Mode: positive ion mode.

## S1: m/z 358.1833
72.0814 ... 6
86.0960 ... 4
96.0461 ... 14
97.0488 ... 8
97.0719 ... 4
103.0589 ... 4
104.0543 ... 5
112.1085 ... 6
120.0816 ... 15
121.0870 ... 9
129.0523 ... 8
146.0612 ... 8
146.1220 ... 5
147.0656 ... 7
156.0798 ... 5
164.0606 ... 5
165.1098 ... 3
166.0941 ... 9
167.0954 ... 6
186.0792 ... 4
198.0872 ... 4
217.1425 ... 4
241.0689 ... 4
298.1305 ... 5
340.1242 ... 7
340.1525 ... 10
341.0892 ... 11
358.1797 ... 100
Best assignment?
Small ions: 120.0816 C8H10N+, 86.0960 C5H12N+, 72.0814 C4H10N+. No formula scored well. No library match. Retention 11.6 min.

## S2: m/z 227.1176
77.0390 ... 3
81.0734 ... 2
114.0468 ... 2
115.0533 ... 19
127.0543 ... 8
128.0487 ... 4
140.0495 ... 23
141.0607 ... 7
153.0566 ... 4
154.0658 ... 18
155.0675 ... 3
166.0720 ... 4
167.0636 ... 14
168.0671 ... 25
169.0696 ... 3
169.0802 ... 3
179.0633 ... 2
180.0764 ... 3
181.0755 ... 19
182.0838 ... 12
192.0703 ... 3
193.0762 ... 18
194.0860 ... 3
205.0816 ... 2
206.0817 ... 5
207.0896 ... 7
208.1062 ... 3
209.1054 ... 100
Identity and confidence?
Losses from the precursor: C2H6O to 181.0755. Small ions: 127.0543 C10H7+. No formula scored well. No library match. Retention 11.8 min.

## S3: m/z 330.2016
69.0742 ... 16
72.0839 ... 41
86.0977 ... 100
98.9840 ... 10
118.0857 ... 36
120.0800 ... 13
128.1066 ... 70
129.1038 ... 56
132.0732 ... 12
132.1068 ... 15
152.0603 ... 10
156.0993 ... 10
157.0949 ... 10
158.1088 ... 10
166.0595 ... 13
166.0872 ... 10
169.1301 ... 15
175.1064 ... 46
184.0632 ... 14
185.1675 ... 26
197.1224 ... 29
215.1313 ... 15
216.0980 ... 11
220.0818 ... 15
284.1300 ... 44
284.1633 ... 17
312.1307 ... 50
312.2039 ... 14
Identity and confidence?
Ion formula probably C15H28N3O5+. Retention 11.7 min.

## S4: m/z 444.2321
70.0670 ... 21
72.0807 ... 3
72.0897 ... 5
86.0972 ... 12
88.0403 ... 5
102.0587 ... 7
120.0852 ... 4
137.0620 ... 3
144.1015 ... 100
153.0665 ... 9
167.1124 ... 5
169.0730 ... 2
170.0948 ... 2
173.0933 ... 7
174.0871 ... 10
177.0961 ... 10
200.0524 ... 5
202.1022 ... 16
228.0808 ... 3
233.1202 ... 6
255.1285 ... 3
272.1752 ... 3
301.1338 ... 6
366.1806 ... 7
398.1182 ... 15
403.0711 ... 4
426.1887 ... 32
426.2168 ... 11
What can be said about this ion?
Small ions: 88.0403 C3H6NO2+, 86.0972 C5H12N+. No formula scored well. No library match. Retention 11.6 min.

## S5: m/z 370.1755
70.0672 ... 9
85.0391 ... 9 C3H5N2O+
107.0502 ... 10 C7H7O+
118.0784 ... 20 C9H10+•
119.0449 ... 9 C3H7N2O3+
120.0808 ... 75 C8H10N+
134.0967 ... 64 C9H12N+
136.0804 ... 16
175.0789 ... 19
196.0780 ... 11
205.0928 ... 13
212.0826 ... 11 C12H10N3O+
227.0304 ... 31
227.0448 ... 12 C12H7N2O3+
232.0610 ... 10 C12H10NO4+
236.1550 ... 12 C18H20+•
275.1432 ... 38 C18H17N3+•
311.1461 ... 11
311.1560 ... 14
314.1905 ... 28
316.1059 ... 8
324.1254 ... 17 C19H18NO4+
329.0678 ... 9
336.1455 ... 9
342.1641 ... 41
342.1814 ... 100 C19H24N3O3+
352.1470 ... 34
370.1723 ... 18 C20H24N3O4+ (precursor)
What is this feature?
Ion formula probably C20H24N3O4+. (p = 0.57). Retention 11.7 min.

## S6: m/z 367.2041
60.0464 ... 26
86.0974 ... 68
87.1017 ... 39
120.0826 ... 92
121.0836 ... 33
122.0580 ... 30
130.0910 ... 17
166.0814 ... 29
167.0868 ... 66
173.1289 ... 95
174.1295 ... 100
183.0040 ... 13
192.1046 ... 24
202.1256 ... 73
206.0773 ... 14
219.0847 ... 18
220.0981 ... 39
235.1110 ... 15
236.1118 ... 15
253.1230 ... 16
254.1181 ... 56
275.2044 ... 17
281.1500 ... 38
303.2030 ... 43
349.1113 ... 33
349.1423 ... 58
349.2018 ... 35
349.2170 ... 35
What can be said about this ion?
The ion is C18H28N3O5+. What was isolated is the M+1 isotope of that ion. Retention 11.6 min.

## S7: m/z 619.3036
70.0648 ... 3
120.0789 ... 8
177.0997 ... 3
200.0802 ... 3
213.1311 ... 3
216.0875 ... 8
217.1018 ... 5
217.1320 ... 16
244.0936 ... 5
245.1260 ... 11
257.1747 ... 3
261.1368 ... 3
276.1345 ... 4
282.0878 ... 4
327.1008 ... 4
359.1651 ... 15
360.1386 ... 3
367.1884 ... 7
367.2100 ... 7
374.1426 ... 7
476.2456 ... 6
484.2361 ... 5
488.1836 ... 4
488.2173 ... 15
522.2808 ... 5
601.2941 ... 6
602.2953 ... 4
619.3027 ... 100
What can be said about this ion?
Losses from the precursor: H2O to 601.2941. Small ions: 70.0648 C4H8N+. No formula scored well. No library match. Retention 11.7 min.

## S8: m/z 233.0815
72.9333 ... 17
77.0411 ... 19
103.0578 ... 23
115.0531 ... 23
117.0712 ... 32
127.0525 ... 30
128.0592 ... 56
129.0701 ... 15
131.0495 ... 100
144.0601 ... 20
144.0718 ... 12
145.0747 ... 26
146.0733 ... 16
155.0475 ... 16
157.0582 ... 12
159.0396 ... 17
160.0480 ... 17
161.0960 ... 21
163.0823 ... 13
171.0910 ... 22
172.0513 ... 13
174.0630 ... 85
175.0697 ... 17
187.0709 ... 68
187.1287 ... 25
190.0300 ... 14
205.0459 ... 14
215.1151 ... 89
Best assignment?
Ion formula probably C13H13O4+. Another ion of the same compound would help confirm this. Much of the strong signal is not assigned to this ion. Retention 11.7 min.

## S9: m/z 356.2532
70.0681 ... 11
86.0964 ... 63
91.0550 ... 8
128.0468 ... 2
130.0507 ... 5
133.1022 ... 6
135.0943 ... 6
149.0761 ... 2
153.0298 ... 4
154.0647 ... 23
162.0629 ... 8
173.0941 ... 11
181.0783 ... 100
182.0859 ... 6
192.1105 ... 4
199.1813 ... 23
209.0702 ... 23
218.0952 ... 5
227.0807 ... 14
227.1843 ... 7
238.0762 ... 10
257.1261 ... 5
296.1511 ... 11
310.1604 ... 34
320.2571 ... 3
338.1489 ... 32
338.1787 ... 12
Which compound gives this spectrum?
Small ions: 133.1022 C10H13+, 130.0507 C5H8NO3+, 91.0550 C7H7+, 86.0964 C5H12N+. No formula scored well. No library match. Retention 11.8 min.

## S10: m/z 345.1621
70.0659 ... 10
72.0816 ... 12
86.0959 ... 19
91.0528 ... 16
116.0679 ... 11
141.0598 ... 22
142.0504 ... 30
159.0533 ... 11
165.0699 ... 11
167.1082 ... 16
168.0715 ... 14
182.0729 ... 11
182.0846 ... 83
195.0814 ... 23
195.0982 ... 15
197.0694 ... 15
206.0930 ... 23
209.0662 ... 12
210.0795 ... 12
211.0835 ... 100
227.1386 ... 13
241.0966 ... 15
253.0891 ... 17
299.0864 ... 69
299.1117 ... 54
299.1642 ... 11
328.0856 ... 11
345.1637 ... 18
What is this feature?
Small ions: 142.0504 C6H8NO3+, 86.0959 C5H12N+, 72.0816 C4H10N+, 70.0659 C4H8N+. No formula scored well. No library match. Retention 11.7 min.

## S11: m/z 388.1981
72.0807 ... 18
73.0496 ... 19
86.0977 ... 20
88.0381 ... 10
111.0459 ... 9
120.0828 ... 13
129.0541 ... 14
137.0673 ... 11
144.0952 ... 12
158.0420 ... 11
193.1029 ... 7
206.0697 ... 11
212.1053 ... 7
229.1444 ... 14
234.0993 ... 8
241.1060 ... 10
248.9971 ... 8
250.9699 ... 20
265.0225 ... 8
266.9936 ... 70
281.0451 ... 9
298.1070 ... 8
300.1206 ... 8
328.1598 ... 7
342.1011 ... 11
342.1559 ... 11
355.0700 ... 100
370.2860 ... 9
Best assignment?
Losses from the precursor: C2H6O to 342.1559. Small ions: 72.0807 C4H10N+. No formula scored well. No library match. Retention 11.6 min.

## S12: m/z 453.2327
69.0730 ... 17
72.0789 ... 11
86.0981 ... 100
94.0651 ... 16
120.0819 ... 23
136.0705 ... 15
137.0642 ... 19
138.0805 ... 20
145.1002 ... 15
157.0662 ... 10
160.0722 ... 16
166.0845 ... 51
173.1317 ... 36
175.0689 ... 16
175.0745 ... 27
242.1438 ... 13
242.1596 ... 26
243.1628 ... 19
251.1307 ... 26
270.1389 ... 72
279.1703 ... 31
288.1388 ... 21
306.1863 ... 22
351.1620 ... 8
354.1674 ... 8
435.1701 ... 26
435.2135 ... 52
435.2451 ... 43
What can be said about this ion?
Small ions: 120.0819 C8H10N+, 94.0651 C6H8N+. No formula scored well. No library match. Retention 11.6 min.

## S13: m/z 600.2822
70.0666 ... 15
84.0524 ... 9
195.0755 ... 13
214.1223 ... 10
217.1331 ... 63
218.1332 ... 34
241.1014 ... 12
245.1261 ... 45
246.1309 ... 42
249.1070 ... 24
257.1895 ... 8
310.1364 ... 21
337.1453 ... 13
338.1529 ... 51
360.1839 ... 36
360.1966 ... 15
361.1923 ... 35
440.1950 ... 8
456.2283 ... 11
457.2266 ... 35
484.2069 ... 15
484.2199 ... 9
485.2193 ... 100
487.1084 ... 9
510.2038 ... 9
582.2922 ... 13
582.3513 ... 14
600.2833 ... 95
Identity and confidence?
Ion C29H39N6O8+, likely [M+H]+ of C29H38N6O8; structure open. What was isolated is the M+1 isotope of that ion. (p = 0.85). Retention 11.7 min.

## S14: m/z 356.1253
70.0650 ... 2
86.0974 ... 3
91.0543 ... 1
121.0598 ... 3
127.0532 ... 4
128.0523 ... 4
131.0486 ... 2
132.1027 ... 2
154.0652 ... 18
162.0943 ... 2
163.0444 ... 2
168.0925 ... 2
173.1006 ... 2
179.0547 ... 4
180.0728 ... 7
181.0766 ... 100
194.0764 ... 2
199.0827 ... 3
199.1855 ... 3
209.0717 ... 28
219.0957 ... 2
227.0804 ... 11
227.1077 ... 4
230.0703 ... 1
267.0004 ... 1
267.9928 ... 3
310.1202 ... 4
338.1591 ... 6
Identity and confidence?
Formula candidates: C15H22N3O5S+ (score 0.33, explains 89%). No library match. Retention 11.7 min.

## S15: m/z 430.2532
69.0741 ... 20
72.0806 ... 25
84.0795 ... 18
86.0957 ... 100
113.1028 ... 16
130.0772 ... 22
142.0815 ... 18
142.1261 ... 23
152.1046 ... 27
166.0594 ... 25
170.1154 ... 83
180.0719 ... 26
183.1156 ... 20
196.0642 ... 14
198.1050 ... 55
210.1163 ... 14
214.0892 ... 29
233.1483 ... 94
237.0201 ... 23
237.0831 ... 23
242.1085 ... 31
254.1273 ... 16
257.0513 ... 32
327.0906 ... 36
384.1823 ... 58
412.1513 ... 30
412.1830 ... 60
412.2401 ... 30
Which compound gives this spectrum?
Small ions: 86.0957 C5H12N+, 72.0806 C4H10N+. No formula scored well. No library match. Retention 11.7 min.

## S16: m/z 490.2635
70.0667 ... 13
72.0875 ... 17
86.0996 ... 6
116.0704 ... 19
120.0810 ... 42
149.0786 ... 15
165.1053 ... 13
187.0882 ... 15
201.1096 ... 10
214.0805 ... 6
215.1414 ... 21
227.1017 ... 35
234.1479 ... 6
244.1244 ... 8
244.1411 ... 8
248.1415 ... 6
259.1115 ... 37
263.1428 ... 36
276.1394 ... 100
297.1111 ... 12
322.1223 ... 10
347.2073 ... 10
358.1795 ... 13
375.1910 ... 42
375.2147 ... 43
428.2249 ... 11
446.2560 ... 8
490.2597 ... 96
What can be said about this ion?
Small ions: 120.0810 C8H10N+, 116.0704 C5H10NO2+. No formula scored well. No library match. Retention 11.7 min.

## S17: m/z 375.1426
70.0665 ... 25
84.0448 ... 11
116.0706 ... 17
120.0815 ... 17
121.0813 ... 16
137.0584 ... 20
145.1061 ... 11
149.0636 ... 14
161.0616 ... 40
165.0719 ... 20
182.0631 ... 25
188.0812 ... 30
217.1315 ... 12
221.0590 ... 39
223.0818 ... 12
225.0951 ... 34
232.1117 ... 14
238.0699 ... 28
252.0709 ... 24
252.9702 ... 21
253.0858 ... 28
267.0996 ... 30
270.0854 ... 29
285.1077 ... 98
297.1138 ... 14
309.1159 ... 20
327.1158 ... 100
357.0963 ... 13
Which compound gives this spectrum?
Small ions: 120.0815 C8H10N+, 116.0706 C5H10NO2+, 84.0448 C4H6NO+. No formula scored well. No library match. Retention 11.8 min.

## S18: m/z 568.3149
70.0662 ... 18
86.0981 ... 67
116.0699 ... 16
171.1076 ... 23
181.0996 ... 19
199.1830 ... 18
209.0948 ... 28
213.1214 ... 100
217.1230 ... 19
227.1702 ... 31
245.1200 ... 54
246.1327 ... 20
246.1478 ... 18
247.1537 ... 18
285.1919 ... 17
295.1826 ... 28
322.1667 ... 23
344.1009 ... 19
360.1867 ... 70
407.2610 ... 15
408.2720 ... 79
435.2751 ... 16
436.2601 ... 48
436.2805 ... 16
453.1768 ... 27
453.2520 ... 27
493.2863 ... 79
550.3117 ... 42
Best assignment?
Losses from the precursor: C2H5NO2 to 493.2863. Small ions: 116.0699 C5H10NO2+, 70.0662 C4H8N+. No formula scored well. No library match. Retention 11.8 min.

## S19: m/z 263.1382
55.0579 ... 9
72.0820 ... 17 C4H10N+
77.0407 ... 14
91.0536 ... 61 C7H7+
95.0508 ... 5
105.0317 ... 8
118.0648 ... 5 C8H8N+
119.0484 ... 39 C8H7O+
120.0778 ... 6
121.0731 ... 8
130.0637 ... 6
136.0754 ... 54 C8H10NO+
136.1010 ... 4
138.9943 ... 9
148.0682 ... 6
148.0794 ... 5
149.0707 ... 32 C8H9N2O+
157.0628 ... 4
161.0697 ... 20
162.1000 ... 12
163.0383 ... 5 C9H7O3+
163.0993 ... 5
175.0849 ... 29
175.0960 ... 6
190.1172 ... 15
200.1084 ... 5 C13H14NO+
217.1243 ... 4
263.1398 ... 100 C14H19N2O3+ (precursor)
Annotation?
Ion formula probably C14H19N2O3+. (p = 0.57). Retention 11.7 min.

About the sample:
Source given for the study: vinegar
Instrument: Agilent 5977B,  TripleTOF5600
Sample metadata: material: commercial vinegar
Data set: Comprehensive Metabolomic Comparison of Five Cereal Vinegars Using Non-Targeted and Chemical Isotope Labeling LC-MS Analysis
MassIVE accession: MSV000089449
